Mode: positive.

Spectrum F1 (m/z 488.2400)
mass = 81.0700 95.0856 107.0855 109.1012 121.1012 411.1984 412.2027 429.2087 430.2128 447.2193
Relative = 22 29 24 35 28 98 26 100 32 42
Low-mass fragments fit 109.1012 C8H13+, 107.0855 C8H11+, 95.0856 C7H11+, 81.0700 C6H9+. Formula: undetermined. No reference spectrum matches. Retention time: 4.7 min.

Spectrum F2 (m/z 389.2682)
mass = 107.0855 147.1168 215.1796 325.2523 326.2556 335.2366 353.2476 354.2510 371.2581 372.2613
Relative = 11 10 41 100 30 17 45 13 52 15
[M+H]+ of C24H36O4; a weak lead is 3,12-Diketocholanic acid, CC(CCC(=O)O)C1CCC2C3CCC4CC(=O)CCC4(C)C3CC(=O)C12C or something close to it. Retention time: 4.7 min.
Annotated peaks: 107.0855 C8H11+ | 147.1168 C11H15+ | 215.1796 C16H23+ | 325.2523 C23H33O+ (loss of CH2O2 + H2O) | 335.2366 C24H31O+ (loss of 3 H2O) | 353.2476 C24H33O2+ (loss of 2 H2O) | 371.2581 C24H35O3+ (loss of H2O)
Chance of each structure for C24H36O4 [M+H]+: 3,12-Diketocholanic acid, CC(CCC(=O)O)C1CCC2C3CCC4CC(=O)CCC4(C)C3CC(=O)C12C 0.40 | 7,12-Dioxo-5beta-cholan-24-oic acid, CC(CCC(=O)O)C1CCC2C3C(=O)CC4CCCCC4(C)C3CC(=O)C12C 0.04 | not listed 0.56

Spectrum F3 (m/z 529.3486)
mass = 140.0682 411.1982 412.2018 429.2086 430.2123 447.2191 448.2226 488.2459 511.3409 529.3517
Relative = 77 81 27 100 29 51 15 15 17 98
Best ion formula, uncertain: C30H50NaO6+. A better scan would help confirm this. Some main peaks are unassigned, so the spectrum may be mixed. Retention time: 4.7 min.

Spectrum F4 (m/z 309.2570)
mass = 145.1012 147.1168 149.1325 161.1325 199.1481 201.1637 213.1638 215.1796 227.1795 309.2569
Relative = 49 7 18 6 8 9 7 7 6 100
Best ion formula, uncertain: C23H33+. Possibly formed in the source. Retention time: 4.7 min.
Annotated peaks: 145.1012 C11H13+ | 147.1168 C11H15+ | 149.1325 C11H17+ | 161.1325 C12H17+ | 199.1481 C15H19+ | 201.1637 C15H21+ | 213.1638 C16H21+ (loss of C7H12) | 215.1796 C16H23+ (loss of C7H10) | 227.1795 C17H23+ (loss of C6H10) | 309.2569 C23H33+ precursor

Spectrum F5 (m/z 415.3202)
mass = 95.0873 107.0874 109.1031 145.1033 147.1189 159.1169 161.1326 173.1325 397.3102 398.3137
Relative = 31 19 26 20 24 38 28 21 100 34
Ion formula C27H43O3+; adduct and structure open. A better scan would help confirm this. Retention time: 4.7 min.
Annotated peaks: 159.1169 C12H15+ | 161.1326 C12H17+ | 173.1325 C13H17+ | 397.3102 C27H41O2+ (loss of H2O)
Chance of each structure for C27H46O5 [M+H-2H2O]+: CC(C)OC(=O)CCC(C)C1CCC2C3C(O)C(O)C4CC(O)CCC4(C)C3CCC12C 0.12 | CC(C)OC(=O)CCC(C)C1CCC2C3C(O)CC4CC(O)CCC4(C)C3CC(O)C12C 0.03 | not listed 0.85

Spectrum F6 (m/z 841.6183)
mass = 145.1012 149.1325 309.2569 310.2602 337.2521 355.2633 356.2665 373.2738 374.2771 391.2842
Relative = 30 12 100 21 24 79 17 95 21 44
Low-mass fragments fit 149.1325 C11H17+, 145.1012 C11H13+. Formula: undetermined. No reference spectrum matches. Retention time: 4.7 min.

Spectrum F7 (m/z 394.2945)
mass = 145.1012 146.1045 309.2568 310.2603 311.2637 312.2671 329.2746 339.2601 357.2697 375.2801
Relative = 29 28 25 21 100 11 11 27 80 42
Low-mass fragments fit 145.1012 C11H13+. Formula: undetermined. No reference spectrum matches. Retention time: 4.8 min.

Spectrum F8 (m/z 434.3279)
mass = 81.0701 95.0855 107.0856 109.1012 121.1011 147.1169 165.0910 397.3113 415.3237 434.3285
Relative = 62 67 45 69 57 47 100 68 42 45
Best ion formula, uncertain: C26H44NO4+. Retention time: 4.8 min.
Annotated peaks: 81.0701 C6H9+ | 95.0855 C7H11+ | 107.0856 C8H11+ | 109.1012 C8H13+ | 147.1169 C11H15+ | 165.0910 C10H13O2+ | 434.3285 C26H44NO4+ precursor

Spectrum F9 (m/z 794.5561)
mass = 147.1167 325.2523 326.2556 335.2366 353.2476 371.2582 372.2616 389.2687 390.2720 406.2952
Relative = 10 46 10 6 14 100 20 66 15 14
Tentatively 3,12-Diketocholanic acid, CC(CCC(=O)O)C1CCC2C3CCC4CC(=O)CCC4(C)C3CC(=O)C12C (C24H36O4, [2M+NH4]+). Likely class: Steroids and steroid derivatives. This ion alone may not settle the call. Retention time: 4.8 min.
Annotated peaks: 147.1167 C11H15+ | 325.2523 C23H33O+ | 335.2366 C24H31O+ | 353.2476 C24H33O2+ | 371.2582 C24H35O3+ | 389.2687 C24H37O4+ | 406.2952 C24H40NO4+

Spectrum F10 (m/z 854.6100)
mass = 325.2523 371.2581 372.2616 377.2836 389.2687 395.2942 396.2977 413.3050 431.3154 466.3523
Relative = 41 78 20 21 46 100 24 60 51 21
Formula: undetermined. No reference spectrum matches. Retention time: 4.8 min.

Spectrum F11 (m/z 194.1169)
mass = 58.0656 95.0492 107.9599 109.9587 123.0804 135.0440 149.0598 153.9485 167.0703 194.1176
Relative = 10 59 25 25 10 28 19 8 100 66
Likely formula C11H15NO2 ([M+H]+, ion C11H16NO2+). Retention time: 4.8 min.

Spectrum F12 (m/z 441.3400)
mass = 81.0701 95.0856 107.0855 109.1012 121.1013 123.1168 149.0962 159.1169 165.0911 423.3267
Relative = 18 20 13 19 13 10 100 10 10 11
Low-mass fragments fit 159.1169 C12H15+, 123.1168 C9H15+, 109.1012 C8H13+, 107.0855 C8H11+, 95.0856 C7H11+, 81.0701 C6H9+. Candidate ion formulas, none certain: C26H49O3S+ (score 0.49, explains 96%). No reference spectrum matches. Retention time: 4.8 min.

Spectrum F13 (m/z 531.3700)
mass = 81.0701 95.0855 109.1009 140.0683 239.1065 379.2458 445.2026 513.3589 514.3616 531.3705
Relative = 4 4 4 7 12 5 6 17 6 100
Losses from the precursor: H2O to 513.3589. Low-mass fragments fit 109.1009 C8H13+, 95.0855 C7H11+, 81.0701 C6H9+. Formula: undetermined. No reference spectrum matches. Retention time: 4.9 min.

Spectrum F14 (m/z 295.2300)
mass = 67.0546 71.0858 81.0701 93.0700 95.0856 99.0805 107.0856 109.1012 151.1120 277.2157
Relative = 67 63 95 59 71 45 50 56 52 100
Low-mass fragments fit 95.0856 C7H11+, 93.0700 C7H9+, 81.0701 C6H9+, 71.0858 C5H11+, 67.0546 C5H7+. Formula: undetermined. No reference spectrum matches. Retention time: 4.9 min.

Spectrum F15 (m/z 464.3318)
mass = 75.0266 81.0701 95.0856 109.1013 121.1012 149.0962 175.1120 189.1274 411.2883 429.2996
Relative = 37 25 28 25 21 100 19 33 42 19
Low-mass fragments fit 109.1013 C8H13+, 95.0856 C7H11+, 81.0701 C6H9+. Formula: undetermined. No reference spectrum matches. Retention time: 4.9 min.

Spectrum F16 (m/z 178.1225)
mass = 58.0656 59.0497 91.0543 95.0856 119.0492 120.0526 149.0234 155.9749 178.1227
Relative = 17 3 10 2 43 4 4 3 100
Tentatively trimethyl(phenacyl)azanium, C[N+](C)(C)CC(=O)c1ccccc1 (C11H16NO, [M]+). Retention time: 4.9 min.
Annotated peaks: 58.0656 C3H8N+ | 59.0497 C3H7O+ | 91.0543 C7H7+ (loss of C4H9NO) | 95.0856 C7H11+ (loss of C4H5NO) | 119.0492 C8H7O+ (loss of C3H9N) | 178.1227 C11H16NO+ precursor
Chance of each structure for C11H16NO [M]+: trimethyl(phenacyl)azanium, C[N+](C)(C)CC(=O)c1ccccc1 0.60 | not listed 0.40

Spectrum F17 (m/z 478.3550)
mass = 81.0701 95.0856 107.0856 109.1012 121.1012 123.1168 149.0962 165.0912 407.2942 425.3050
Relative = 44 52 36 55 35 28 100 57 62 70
Best ion formula, uncertain: C28H48NO5+. This ion alone may not settle the call. Retention time: 4.9 min.
Annotated peaks: 81.0701 C6H9+ | 95.0856 C7H11+ | 107.0856 C8H11+ | 109.1012 C8H13+ | 123.1168 C9H15+ | 149.0962 C10H13O+ | 165.0912 C10H13O2+ | 407.2942 C28H39O2+ (loss of H9NO3) | 425.3050 C28H41O3+ (loss of 2 H2O + NH3)

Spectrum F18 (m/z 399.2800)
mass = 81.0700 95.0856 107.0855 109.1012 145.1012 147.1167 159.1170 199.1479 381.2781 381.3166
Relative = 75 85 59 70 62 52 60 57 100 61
Low-mass fragments fit 159.1170 C12H15+, 147.1167 C11H15+, 145.1012 C11H13+, 109.1012 C8H13+, 107.0855 C8H11+, 95.0856 C7H11+, 81.0700 C6H9+. Formula: undetermined. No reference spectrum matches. Retention time: 4.9 min.

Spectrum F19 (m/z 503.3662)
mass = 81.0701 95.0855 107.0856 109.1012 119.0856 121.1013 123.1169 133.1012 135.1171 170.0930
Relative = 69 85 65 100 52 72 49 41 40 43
Low-mass fragments fit 135.1171 C10H15+, 133.1012 C10H13+, 123.1169 C9H15+, 119.0856 C9H11+, 109.1012 C8H13+, 107.0856 C8H11+, 95.0855 C7H11+, 81.0701 C6H9+. Formula: undetermined. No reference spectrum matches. Retention time: 4.9 min.

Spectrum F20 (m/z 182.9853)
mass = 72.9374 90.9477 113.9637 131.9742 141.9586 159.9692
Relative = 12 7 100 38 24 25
Reads as inorganic or metal-containing ion. Retention time: 4.9 min.

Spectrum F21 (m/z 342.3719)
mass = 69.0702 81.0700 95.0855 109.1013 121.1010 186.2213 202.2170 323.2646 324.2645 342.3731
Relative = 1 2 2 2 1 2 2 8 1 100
Best ion formula, uncertain: C22H48NO+. Retention time: 4.9 min.

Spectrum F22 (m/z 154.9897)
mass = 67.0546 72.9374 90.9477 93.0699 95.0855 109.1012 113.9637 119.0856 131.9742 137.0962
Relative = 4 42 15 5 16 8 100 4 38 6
Reads as iron adduct ion (FeC4H7N2O+). Retention time: 4.9 min.

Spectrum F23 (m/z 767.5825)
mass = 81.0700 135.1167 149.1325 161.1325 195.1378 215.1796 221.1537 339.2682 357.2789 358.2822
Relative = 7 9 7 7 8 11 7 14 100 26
[M+H]+ of C48H78O7; a weak lead is CC(CCC(=O)OC1CCC2(C)C(CCC3C2CC(O)C2(C)C(C(C)CCC(=O)O)CCC32)C1)C1CCC2C3CCC4CC(O)CCC4(C)C3CC(O)C12C or something close to it. Likely class: Steroids and steroid derivatives. Retention time: 5.0 min.
Annotated peaks: 81.0700 C6H9+ | 135.1167 C10H15+ | 149.1325 C11H17+ | 161.1325 C12H17+ | 195.1378 C12H19O2+ | 215.1796 C16H23+ | 221.1537 C14H21O2+ | 339.2682 C24H35O+ | 357.2789 C24H37O2+

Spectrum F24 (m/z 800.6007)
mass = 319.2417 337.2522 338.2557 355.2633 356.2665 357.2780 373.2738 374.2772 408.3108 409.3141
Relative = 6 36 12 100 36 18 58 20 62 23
Best ion formula, uncertain: C48H82NO8+. This ion alone may not settle the call. Retention time: 5.0 min.
Annotated peaks: 319.2417 C24H31+ | 337.2522 C24H33O+ | 355.2633 C24H35O2+ | 357.2780 C24H37O2+ | 373.2738 C24H37O3+ | 408.3108 C24H42NO4+

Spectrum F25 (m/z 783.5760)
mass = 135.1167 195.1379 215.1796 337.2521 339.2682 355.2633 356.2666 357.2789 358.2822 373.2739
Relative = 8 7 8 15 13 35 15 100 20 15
[M+H]+ of C48H78O8; a weak lead is CC(CCC(=O)O)C1CCC2C3C(O)CC4CC(OC(=O)CCC(C)C5CCC6C7C(O)CC8CC(O)CCC8(C)C7CC(O)C56C)CCC4(C)C3CCC12C or something close to it. Retention time: 5.0 min.
Annotated peaks: 135.1167 C10H15+ | 195.1379 C12H19O2+ | 215.1796 C16H23+ | 337.2521 C24H33O+ | 339.2682 C24H35O+ | 355.2633 C24H35O2+ | 357.2789 C24H37O2+ | 373.2739 C24H37O3+
Chance of each structure for C48H78O8 [M+H]+: CC(CCC(=O)O)C1CCC2C3C(O)CC4CC(OC(=O)CCC(C)C5CCC6C7C(O)CC8CC(O)CCC8(C)C7CC(O)C56C)CCC4(C)C3CCC12C 0.38 | CC(CCC(=O)OC1CCC2(C)C(C1)CC(O)C1C2CC(O)C2(C)C(C(C)CCC(=O)O)CCC12)C1CCC2C3CCC4CC(O)CCC4(C)C3CC(O)C12C 0.10 | CC(CCC(=O)OC1CCC2(C)C(C1)CC(O)C1C2CC(O)C2(C)C(C(C)CCC(=O)O)CCC12)C1CCC2C3C(O)CC4CC(O)CCC4(C)C3CCC12C 0.07 | not listed 0.45

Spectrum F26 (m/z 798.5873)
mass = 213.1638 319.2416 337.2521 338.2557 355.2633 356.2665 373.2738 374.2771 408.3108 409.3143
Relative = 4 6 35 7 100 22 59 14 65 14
[2M+NH4]+ of C24H38O4; a weak lead is 7alpha-hydroxy-3-oxo-5beta-cholan-24-oate, CC(CCC(=O)O)C1CCC2C3C(O)CC4CC(=O)CCC4(C)C3CCC12C or something close to it. Likely class: Steroids and steroid derivatives. This ion alone may not settle the call. Retention time: 5.0 min.
Annotated peaks: 213.1638 C16H21+ | 319.2416 C24H31+ | 337.2521 C24H33O+ | 355.2633 C24H35O2+ | 373.2738 C24H37O3+ | 408.3108 C24H42NO4+

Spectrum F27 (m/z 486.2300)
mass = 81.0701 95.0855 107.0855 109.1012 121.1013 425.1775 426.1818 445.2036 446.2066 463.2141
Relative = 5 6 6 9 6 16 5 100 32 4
Low-mass fragments fit 109.1012 C8H13+, 107.0855 C8H11+, 95.0855 C7H11+, 81.0701 C6H9+. Candidate ion formulas, none certain: C30H32NO5+ (score 0.09, explains 96%). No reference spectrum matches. Retention time: 5.0 min.

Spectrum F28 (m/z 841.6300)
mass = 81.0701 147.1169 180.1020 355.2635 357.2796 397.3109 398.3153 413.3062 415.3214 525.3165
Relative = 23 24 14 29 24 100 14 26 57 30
Low-mass fragments fit 147.1169 C11H15+, 81.0701 C6H9+. Formula: undetermined. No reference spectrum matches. Retention time: 5.0 min.

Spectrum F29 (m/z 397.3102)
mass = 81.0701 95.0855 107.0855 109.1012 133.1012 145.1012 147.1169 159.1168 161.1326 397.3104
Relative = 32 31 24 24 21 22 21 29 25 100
Low-mass fragments fit 161.1326 C12H17+, 159.1168 C12H15+, 147.1169 C11H15+, 145.1012 C11H13+, 133.1012 C10H13+, 109.1012 C8H13+, 107.0855 C8H11+, 95.0855 C7H11+, 81.0701 C6H9+. Formula: undetermined. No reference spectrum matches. Retention time: 5.0 min.

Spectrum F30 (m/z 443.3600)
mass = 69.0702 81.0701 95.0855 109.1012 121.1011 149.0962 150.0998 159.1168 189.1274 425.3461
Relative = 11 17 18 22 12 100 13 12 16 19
Candidate ion formulas, none certain: C23H47N4O4+ (score 0.71, explains 93%). If right, neutral C23H46N4O4, [M+H]+. Assuming C23H47N4O4+: peaks explained: 425.3461 C23H45N4O3+, 189.1274 C13H17O+, 159.1168 C12H15+, 149.0962 C10H13O+, 109.1012 C8H13+, 95.0855 C7H11+, 81.0701 C6H9+, 69.0702 C5H9+. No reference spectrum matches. Retention time: 5.0 min.

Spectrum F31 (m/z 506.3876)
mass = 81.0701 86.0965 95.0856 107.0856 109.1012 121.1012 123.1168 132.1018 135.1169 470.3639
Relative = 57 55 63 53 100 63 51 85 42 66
Best ion formula, uncertain: C30H52NO5+. A better scan would help confirm this. Retention time: 5.0 min.
Annotated peaks: 81.0701 C6H9+ | 86.0965 C5H12N+ | 95.0856 C7H11+ | 107.0856 C8H11+ | 109.1012 C8H13+ | 123.1168 C9H15+ | 132.1018 C6H14NO2+ | 135.1169 C10H15+ | 470.3639 C30H48NO3+ (loss of 2 H2O)

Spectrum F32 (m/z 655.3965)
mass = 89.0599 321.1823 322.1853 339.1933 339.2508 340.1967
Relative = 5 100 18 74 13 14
Best ion formula, uncertain: C40H56NaO6+. Retention time: 5.0 min.
Annotated peaks: 321.1823 C20H26NaO2+

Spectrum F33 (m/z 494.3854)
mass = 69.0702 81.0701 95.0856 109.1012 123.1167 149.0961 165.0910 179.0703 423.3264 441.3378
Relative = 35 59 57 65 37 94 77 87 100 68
Low-mass fragments fit 123.1167 C9H15+, 109.1012 C8H13+, 95.0856 C7H11+, 81.0701 C6H9+, 69.0702 C5H9+. Formula: undetermined. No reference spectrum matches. Retention time: 5.0 min.

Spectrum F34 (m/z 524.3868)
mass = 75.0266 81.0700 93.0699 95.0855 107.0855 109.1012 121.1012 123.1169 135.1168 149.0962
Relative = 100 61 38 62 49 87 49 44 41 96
Low-mass fragments fit 135.1168 C10H15+, 123.1169 C9H15+, 109.1012 C8H13+, 107.0855 C8H11+, 95.0855 C7H11+, 93.0699 C7H9+, 81.0700 C6H9+. Formula: undetermined. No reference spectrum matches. Retention time: 5.1 min.

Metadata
Organism or sample type: Rattus norvegicus
Acquired on: Q Exactive
Preparation in this study: Fecal pellets (50 mg) extracted with 50% MeOH, bead homogenized, lyophilized, resuspended in 50% MeOH; Vanquish UHPLC Kinetex C18, Q Exactive, positive mode, MS/MS.
Material: feces
Study: ONR RatStudy
Tags: Sleep Deprivation
